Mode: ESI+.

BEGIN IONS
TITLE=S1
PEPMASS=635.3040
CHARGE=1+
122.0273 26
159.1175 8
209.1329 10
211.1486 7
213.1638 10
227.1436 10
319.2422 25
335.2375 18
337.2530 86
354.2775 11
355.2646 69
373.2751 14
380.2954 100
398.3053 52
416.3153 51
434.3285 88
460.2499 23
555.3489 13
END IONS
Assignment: Mass differences fit SO3 to 555.3489. Fragments with one fitting formula: 159.1175 C12H15+. Observed at 3.0 min.

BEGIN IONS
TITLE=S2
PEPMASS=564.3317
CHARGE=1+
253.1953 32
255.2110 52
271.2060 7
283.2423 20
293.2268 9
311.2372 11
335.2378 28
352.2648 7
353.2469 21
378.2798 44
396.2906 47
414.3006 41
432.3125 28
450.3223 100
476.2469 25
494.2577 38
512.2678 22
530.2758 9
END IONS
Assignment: Tentative formulas, best first: C34H46NO6+ (78% of fragment height); C27H51NO9P+ (81% of fragment height). Assuming C34H46NO6+: peaks explained: 432.3125 C26H42NO4+, 414.3006 C26H40NO3+, 396.2906 C26H38NO2+, 378.2798 C26H36NO+, 353.2469 C24H33O2+, 352.2648 C24H34NO+, 335.2378 C24H31O+, 311.2372 C22H31O+, 293.2268 C22H29+, 283.2423 C21H31+, 271.2060 C19H27O+, 255.2110 C19H27+, 253.1953 C19H25+. Observed at 3.0 min.

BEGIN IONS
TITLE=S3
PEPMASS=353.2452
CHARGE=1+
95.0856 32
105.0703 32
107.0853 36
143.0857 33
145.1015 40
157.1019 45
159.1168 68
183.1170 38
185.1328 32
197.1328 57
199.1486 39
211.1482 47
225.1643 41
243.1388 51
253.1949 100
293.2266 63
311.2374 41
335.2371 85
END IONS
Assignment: Fragments with one fitting formula: 159.1168 C12H15+, 157.1019 C12H13+, 145.1015 C11H13+, 143.0857 C11H11+, 107.0853 C8H11+, 105.0703 C8H9+, 95.0856 C7H11+. Observed at 3.5 min.

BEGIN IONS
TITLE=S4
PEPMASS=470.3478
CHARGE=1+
107.0856 7 C8H11+
147.1175 7 C11H15+
169.0865 6 C9H13O3+
227.1806 7 C17H23+
253.1958 17 C19H25+
255.2109 58 C19H27+
273.2209 6
283.2428 7
293.2255 6
311.2367 9
329.2470 8
353.2484 63 C24H33O2+
371.2586 100 C24H35O3+ (loss of C2H13NO3)
389.2692 61 C24H37O4+ (loss of C2H11NO2)
407.2811 20 C24H39O5+ (loss of C2H9NO)
424.2160 23
429.2817 32
470.3503 35 C26H48NO6+ (precursor)
END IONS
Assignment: C26H48NO6+; most likely C26H44O6 as [M+NH4]+. No structure assigned. Class: Steroids and steroid derivatives. (p = 0.72). Observed at 3.4 min.

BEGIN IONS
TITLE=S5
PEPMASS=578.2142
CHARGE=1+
123.0444 10 C7H7O2+
133.0291 7 C8H5O2+
150.0552 42 C8H8NO2+
151.0392 14 C8H7O3+
151.0631 18 C8H9NO2+•
152.0709 12 C8H10NO2+
192.0658 100 C10H10NO3+
193.0737 41 C10H11NO3+•
194.0815 15 C10H12NO3+
206.0816 35 C11H12NO3+
267.0646 11 C16H11O4+
269.0811 11 C16H13O4+
312.0874 12 C17H14NO5+
325.0952 9
326.1034 12 C18H16NO5+
328.1189 19 C18H18NO5+
343.1304 5 C18H19N2O5+
385.1371 9
END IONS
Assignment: [M+H]+ of C30H31N3O9; a weak lead is CC(=O)NCCc1ccc2c(c1)OC(c1ccc3c(c1)OC(NC(C)=O)C(c1ccc(O)c(O)c1)O3)C(NC(C)=O)O2 or something close to it. Class: Benzodioxanes. (p = 0.51). Observed at 2.8 min.
Candidates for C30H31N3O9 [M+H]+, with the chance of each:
CC(=O)NCCc1ccc2c(c1)OC(NC(C)=O)C(c1ccc3c(c1)OC(NC(C)=O)C(c1ccc(O)c(O)c1)O3)O2 0.11
CC(=O)NCCc1ccc2c(c1)OC(c1ccc3c(c1)OC(NC(C)=O)C(c1ccc(O)c(O)c1)O3)C(NC(C)=O)O2 0.11
CC(=O)NCCc1ccc2c(c1)OC(c1ccc3c(c1)OC(c1ccc(O)c(O)c1)C(NC(C)=O)O3)C(NC(C)=O)O2 0.11
CC(=O)NCCc1ccc2c(c1)OC(NC(C)=O)C(c1ccc3c(c1)OC(c1ccc(O)c(O)c1)C(NC(C)=O)O3)O2 0.10
other 0.57

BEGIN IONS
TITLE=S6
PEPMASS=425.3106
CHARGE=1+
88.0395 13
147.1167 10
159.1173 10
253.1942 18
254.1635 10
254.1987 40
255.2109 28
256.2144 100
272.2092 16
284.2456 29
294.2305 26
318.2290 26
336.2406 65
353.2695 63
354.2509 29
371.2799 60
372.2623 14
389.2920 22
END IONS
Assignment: Ion formula probably C24H42NO5+. The selected precursor is its M+1 isotope peak. Observed at 3.2 min.

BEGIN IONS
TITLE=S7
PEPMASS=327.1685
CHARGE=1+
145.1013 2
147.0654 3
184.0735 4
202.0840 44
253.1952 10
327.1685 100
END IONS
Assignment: Fragments with one fitting formula: 147.0654 C6H11O4+, 145.1013 C11H13+. Observed at 3.3 min.

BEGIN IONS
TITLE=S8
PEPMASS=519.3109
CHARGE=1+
126.0221 11 C2H8NO3S+
159.1169 4 C12H15+
199.1478 4 C15H19+
213.1277 11 C15H17O+
213.1638 6 C16H21+
279.2108 7
281.2265 31 C21H29+
305.2268 12
323.2375 62
448.2521 100 C25H38NO4S+ (loss of H9NO3)
466.2631 29 C25H40NO5S+ (loss of 2 H2O + NH3)
484.2734 27 C25H42NO6S+ (loss of H2O + NH3)
502.2818 6
END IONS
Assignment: [M+NH4]+ of C25H43NO7S; probably CC(CC(=O)NCCS(=O)(=O)O)C1CCC2C3C(O)CC4CC(O)CCC4(C)C3CC(O)C12C or a near isomer. Class: Steroids and steroid derivatives. (p = 0.85). Observed at 2.9 min.
Candidates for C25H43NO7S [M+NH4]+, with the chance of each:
CC(CC(=O)NCCS(=O)(=O)O)C1CCC2C3C(O)CC4CC(O)CCC4(C)C3CC(O)C12C 0.47
CC12CCC(O)CC1CC(O)C1C2CC(O)C2(C)C(CCCC(=O)NCCS(=O)(=O)O)CCC12 0.12
other 0.41

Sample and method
Organism or sample type: Mus musculus
Acquired on: Q Exactive
This injection: extract: 50% methanol in water; material: feces; method: LC-MS/MS positive mode, Q Exactive, C18
Project: Sex differences in HCC mouse fecal
MassIVE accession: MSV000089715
